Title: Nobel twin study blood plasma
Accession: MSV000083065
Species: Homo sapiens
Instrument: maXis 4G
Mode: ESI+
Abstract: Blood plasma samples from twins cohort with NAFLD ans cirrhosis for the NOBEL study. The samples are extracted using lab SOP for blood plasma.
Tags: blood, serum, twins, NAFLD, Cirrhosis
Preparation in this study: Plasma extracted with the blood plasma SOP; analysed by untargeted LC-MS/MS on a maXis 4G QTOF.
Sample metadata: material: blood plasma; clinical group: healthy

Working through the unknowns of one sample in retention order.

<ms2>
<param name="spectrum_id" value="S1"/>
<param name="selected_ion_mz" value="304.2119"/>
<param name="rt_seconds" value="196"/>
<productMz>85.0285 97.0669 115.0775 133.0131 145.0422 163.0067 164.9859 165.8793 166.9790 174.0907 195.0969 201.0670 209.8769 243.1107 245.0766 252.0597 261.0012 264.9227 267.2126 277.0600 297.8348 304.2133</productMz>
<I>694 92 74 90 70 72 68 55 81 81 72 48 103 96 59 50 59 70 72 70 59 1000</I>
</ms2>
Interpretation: Composition C15H30NO5+; not identified further. A better scan would help confirm this.

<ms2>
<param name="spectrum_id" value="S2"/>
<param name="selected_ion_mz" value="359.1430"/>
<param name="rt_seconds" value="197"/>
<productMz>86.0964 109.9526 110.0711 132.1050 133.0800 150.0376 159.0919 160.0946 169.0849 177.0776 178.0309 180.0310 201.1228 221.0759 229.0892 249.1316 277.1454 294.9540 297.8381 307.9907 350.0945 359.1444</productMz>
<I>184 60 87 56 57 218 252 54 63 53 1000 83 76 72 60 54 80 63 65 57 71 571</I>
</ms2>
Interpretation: Tentative composition C19H23N2O3S+. A better scan would help confirm this.

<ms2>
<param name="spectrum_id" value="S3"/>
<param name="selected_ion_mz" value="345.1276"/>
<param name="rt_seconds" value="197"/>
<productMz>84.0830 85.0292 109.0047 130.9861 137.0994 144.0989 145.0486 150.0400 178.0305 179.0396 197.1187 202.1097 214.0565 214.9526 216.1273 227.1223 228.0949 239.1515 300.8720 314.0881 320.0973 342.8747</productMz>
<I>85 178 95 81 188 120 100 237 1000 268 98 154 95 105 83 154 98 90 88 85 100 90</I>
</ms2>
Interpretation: Tentative composition C18H21N2O3S+. A better scan would help confirm this.

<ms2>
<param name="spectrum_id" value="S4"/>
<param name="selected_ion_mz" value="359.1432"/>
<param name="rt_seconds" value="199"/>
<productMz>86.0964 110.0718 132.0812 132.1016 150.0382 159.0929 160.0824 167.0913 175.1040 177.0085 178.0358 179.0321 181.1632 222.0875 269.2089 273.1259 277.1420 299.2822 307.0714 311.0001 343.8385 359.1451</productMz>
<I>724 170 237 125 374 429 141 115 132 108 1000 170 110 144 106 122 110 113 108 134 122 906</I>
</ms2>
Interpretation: Low-mass fragments fit 132.1016 C6H14NO2+, 132.0812 C9H10N+, 86.0964 C5H12N+. Often a marker: 86.0964 (leucine or isoleucine immonium); isomers are possible. Formula: undetermined. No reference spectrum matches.

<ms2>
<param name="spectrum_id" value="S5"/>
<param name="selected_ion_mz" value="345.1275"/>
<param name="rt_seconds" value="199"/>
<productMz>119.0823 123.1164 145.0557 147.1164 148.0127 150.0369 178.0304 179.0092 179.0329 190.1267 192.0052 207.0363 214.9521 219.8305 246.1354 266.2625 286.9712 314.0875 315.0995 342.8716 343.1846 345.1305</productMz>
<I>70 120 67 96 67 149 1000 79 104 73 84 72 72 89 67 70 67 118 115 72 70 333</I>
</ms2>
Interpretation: Composition C18H21N2O3S+; not identified further. A better scan would help confirm this.

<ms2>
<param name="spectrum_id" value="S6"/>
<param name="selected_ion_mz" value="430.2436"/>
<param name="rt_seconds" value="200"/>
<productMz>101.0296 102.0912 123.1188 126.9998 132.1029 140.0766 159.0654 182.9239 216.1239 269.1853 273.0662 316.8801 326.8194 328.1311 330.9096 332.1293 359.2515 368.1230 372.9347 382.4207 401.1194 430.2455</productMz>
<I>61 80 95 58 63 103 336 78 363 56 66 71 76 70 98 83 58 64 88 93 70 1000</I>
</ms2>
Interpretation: Tentative composition C21H36NO8+.

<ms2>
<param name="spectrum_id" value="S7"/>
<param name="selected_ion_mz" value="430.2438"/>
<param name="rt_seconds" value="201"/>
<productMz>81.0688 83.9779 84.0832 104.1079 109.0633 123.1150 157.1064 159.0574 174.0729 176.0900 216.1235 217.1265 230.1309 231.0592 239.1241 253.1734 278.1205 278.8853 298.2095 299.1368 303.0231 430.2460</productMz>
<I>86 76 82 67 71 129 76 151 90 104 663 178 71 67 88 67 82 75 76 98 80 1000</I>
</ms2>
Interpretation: Tentative composition C21H36NO8+. A better scan would help confirm this.

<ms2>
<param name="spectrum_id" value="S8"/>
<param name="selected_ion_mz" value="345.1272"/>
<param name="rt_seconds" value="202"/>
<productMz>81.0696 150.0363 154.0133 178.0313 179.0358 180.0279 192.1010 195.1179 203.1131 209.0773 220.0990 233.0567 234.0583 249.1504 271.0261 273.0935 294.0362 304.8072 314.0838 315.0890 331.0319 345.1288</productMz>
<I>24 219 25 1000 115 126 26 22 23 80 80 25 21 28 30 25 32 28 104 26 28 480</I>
<assignment>"" "C8H8NS+ loss of C10H13NO3" "" "C9H8NOS+ loss of C9H13NO2" "" "" "" "" "" "" "" "" "" "" "" "" "" "" "C17H16NO3S+ loss of CH5N" "" "" "C18H21N2O3S+ (precursor)"</assignment>
</ms2>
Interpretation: Likely CNCCN1C(=O)C(O)C(c2ccc(O)cc2)Sc2ccccc21 (C18H20N2O3S, [M+H]+). (p = 0.75).
Possible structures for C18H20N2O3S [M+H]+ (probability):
- CNCCN1C(=O)C(O)C(c2ccc(O)cc2)Sc2ccccc21, p=0.75
- not listed, p=0.25

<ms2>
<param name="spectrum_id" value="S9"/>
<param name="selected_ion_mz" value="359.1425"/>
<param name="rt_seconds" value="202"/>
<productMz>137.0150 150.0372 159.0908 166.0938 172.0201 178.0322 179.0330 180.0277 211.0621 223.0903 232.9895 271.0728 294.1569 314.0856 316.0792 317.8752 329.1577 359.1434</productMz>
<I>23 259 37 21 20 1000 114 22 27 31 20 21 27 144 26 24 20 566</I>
<assignment>"" "C8H8NS+" "" "" "" "C9H8NOS+ loss of C10H15NO2" "" "" "" "" "" "" "" "C17H16NO3S+ loss of C2H7N" "" "" "" "C19H23N2O3S+ (precursor)"</assignment>
</ms2>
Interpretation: C19H23N2O3S+; most likely C19H22N2O3S as [M+H]+. No structure assigned. A better scan would help confirm this. (p = 0.87).
Possible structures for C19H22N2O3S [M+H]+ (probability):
- CNCCN1C(=O)C(O)C(c2ccc(OC)cc2)Sc2ccccc21, p=0.40
- Deacetyl-O-demethyldiltiazem, CN(C)CCN1C(=O)C(O)C(c2ccc(O)cc2)Sc2ccccc21, p=0.20
- not listed, p=0.40

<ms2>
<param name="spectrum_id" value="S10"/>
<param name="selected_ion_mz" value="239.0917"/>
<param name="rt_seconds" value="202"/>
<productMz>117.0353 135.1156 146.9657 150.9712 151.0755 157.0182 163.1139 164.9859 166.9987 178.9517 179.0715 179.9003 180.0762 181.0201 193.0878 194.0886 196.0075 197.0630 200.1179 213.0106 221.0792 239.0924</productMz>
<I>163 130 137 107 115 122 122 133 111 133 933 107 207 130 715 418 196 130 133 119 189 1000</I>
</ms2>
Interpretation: Mass differences fit C2H4O2 to 179.0715. Formula: undetermined. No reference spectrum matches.

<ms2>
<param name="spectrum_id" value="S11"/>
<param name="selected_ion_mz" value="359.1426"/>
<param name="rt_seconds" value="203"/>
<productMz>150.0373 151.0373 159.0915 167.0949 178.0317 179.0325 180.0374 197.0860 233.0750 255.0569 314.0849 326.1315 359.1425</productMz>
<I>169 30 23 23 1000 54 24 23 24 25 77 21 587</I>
<assignment>"C8H8NS+" "" "" "" "C9H8NOS+ loss of C10H15NO2" "" "" "" "" "" "C17H16NO3S+ loss of C2H7N" "" "C19H23N2O3S+ (precursor)"</assignment>
</ms2>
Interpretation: C19H23N2O3S+; most likely C19H22N2O3S as [M+H]+. No structure assigned. (p = 0.89).
Possible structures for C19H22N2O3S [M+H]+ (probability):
- CNCCN1C(=O)C(O)C(c2ccc(OC)cc2)Sc2ccccc21, p=0.30
- Deacetyl-O-demethyldiltiazem, CN(C)CCN1C(=O)C(O)C(c2ccc(O)cc2)Sc2ccccc21, p=0.24
- not listed, p=0.46

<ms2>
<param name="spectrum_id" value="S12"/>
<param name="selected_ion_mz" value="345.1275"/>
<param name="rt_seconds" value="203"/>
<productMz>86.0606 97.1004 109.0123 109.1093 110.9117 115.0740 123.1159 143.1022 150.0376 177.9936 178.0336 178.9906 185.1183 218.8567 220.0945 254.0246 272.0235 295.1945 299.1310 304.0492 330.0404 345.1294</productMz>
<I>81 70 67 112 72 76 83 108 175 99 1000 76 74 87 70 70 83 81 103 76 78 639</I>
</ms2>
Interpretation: Low-mass fragments fit 86.0606 C4H8NO+. Formula: undetermined. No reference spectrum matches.

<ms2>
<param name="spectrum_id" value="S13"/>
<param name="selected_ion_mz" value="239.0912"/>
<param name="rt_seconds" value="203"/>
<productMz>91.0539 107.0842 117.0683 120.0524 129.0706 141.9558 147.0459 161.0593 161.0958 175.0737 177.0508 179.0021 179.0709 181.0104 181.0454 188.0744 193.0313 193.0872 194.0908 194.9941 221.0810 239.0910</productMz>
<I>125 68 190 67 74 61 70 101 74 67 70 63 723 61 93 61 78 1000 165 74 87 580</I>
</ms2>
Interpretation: C12H15O5+; most likely C12H14O5 as [M+H]+. No structure assigned.

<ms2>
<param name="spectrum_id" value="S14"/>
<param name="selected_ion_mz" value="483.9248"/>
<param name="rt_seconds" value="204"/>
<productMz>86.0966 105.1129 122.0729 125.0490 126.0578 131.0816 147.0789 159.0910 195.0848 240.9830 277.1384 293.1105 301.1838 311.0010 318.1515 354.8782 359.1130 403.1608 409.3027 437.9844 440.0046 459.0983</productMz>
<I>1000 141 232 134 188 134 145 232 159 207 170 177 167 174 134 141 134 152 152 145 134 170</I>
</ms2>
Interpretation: Low-mass fragments fit 159.0910 C10H11N2+, 131.0816 C5H11N2O2+, 105.1129 C3H13N4+, 86.0966 C5H12N+. Often a marker: 159.0910 (tryptophan immonium), 86.0966 (leucine or isoleucine immonium); isomers are possible. Formula: undetermined. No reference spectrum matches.

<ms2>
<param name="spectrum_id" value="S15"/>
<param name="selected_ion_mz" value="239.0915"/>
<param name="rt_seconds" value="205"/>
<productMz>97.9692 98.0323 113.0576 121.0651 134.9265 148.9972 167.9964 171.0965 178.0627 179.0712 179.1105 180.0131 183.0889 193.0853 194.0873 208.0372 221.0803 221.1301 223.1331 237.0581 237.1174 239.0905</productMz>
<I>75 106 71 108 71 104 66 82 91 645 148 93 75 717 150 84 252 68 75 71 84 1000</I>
<assignment>"" "" "" "C8H9O+ loss of C4H6O4" "" "" "" "" "C10H10O3+•" "C10H11O3+ loss of C2H4O2" "" "" "" "C11H13O3+ loss of CH2O2" "" "" "C12H13O4+ loss of H2O" "" "" "" "" "C12H15O5+ (precursor)"</assignment>
</ms2>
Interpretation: C12H15O5+; most likely C12H14O5 as [M+H]+. No structure assigned. (p = 0.79).
Possible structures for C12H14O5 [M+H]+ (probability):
- 3-(4-methoxyphenyl)pentanedioic acid, COc1ccc(C(CC(=O)O)CC(=O)O)cc1, p=0.37
- O=CCC12CC(=O)OC(C=CC13OCCO3)C2, p=0.04
- COc1cc(CCC(=O)O)cc2c1OCCO2, p=0.03
- not listed, p=0.56
